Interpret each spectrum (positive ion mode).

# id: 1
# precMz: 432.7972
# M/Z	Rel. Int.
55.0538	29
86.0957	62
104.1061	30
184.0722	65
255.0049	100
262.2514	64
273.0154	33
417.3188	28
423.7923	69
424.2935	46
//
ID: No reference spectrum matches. Formula: undetermined. Fragments with one fitting formula: 104.1061 C5H14NO+, 86.0957 C5H12N+, 55.0538 C4H7+. Often a marker: 104.1061 (choline); isomers are possible. RT 17.5 min.

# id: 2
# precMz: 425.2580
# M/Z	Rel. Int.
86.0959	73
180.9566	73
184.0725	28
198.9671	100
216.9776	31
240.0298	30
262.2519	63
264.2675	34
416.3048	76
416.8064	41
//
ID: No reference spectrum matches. Formula: undetermined. Fragments with one fitting formula: 86.0959 C5H12N+. RT 17.4 min.

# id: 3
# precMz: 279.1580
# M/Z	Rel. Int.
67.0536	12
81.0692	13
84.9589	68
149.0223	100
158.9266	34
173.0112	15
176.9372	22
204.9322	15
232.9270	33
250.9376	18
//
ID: Peaks explained: 149.0223 C8H5O3+, 81.0692 C6H9+, 67.0536 C5H7+. Ion formula C16H23O4+; adduct and structure open. Much of the strong signal is not assigned to this ion. RT 17.6 min.

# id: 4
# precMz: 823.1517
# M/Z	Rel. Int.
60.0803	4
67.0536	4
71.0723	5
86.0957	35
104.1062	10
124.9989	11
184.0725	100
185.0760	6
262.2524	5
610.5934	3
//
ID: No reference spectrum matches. Formula: undetermined. Fragments with one fitting formula: 104.1062 C5H14NO+, 86.0957 C5H12N+. RT 17.5 min.

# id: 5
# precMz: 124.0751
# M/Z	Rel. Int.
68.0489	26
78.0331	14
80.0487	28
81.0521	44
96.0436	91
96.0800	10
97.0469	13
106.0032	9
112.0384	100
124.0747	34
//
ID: C7H10NO+; most likely C7H9NO as [M+H]+. No structure assigned. RT 21.4 min.

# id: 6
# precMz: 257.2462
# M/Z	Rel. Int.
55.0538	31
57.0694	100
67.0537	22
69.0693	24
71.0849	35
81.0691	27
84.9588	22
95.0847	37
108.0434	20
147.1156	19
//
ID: [M+H]+ of C16H32O2; probably Palmitic acid, CCCCCCCCCCCCCCCC(=O)O or a near isomer. RT 20.3 min.
Structure candidates for C16H32O2 [M+H]+, most likely first: 0.48 Palmitic acid, CCCCCCCCCCCCCCCC(=O)O; 0.52 none of these

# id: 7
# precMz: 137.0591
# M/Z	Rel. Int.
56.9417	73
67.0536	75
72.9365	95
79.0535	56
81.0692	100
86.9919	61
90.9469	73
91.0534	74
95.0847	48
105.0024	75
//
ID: Ion formula C8H9O2+; adduct and structure open. Another ion of the same compound would help confirm this. RT 18.6 min.

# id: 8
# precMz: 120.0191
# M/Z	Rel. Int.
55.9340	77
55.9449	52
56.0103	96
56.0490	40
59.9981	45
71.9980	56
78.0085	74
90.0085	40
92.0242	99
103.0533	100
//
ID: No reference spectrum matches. Formula: undetermined. Precursor loses CO to 92.0242, CH2O to 90.0085, C2H2O to 78.0085, C2H4O2 to 59.9981. Fragments with one fitting formula: 56.0490 C3H6N+. RT 17.2 min.

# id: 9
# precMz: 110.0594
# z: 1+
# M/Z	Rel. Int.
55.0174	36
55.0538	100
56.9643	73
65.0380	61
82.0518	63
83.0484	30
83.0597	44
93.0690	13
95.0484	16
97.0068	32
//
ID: Ion formula C6H8NO+; adduct and structure open. A better scan would help confirm this. RT 21.0 min.

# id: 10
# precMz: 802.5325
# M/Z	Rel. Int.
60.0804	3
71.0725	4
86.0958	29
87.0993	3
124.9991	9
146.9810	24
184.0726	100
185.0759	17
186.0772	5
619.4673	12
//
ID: Tentative composition C44H78NNaO8P+. Likely class: Glycerophospholipids. RT 16.7 min.

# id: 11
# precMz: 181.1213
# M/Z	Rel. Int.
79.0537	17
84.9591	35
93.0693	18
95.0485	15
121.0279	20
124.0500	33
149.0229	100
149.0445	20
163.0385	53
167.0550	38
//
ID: Tentative composition C11H17O2+. The call may need more than this one scan. Much of the strong signal is not assigned to this ion. RT 20.4 min.

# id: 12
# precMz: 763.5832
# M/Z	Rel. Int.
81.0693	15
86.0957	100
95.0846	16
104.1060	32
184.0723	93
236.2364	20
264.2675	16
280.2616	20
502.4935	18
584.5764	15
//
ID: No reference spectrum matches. Formula: undetermined. Fragments with one fitting formula: 104.1060 C5H14NO+, 95.0846 C7H11+, 86.0957 C5H12N+, 81.0693 C6H9+. Often a marker: 104.1060 (choline); isomers are possible. RT 16.8 min.

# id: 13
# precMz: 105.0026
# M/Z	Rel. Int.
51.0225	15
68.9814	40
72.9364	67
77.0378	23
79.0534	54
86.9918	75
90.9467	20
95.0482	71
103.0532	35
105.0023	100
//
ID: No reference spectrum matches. Formula: undetermined. Precursor loses H2O to 86.9918, 2 H2O to 68.9814. RT 18.9 min.

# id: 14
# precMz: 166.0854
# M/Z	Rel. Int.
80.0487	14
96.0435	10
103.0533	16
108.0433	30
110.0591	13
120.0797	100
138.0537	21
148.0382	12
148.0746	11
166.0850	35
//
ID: Ion formula C9H12NO2+; adduct and structure open. A better scan would help confirm this. RT 19.1 min.

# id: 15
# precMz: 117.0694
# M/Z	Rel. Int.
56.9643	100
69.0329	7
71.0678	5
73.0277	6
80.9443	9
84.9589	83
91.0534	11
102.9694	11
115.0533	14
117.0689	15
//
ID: Ion formula C9H9+; adduct and structure open. Possibly formed in the source. Much of the strong signal is not assigned to this ion. RT 18.7 min.

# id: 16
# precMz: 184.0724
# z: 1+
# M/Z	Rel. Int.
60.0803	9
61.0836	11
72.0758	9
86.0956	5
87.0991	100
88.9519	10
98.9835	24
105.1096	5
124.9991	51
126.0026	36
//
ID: Ion formula C5H15NO4P+; adduct and structure open. Possibly formed in the source. Much of the strong signal is not assigned to this ion. RT 16.8 min.

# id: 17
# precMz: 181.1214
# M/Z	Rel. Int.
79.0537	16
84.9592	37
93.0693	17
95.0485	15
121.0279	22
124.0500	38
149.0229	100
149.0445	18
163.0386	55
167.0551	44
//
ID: Tentative composition C11H17O2+. The call may need more than this one scan. Much of the strong signal is not assigned to this ion. RT 21.3 min.

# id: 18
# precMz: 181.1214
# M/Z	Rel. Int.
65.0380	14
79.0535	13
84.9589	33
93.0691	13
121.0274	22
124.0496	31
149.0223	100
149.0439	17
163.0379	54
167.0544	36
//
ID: Tentative composition C11H17O2+. The call may need more than this one scan. Much of the strong signal is not assigned to this ion. RT 19.9 min.

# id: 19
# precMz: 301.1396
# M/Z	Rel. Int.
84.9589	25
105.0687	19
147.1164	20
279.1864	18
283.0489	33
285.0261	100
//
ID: Ion formula C16H22NaO4+; adduct and structure open. Possibly formed in the source. RT 21.8 min.

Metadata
Source: Homo sapiens
MS platform: Orbitrap Fusion Lumos
Group: suite 3 material A
Method: C18 HSS T3, positive mode
Extract: cold ethanol protein precipitation
Material: plasma (NIST RM 8231 suite)
Study: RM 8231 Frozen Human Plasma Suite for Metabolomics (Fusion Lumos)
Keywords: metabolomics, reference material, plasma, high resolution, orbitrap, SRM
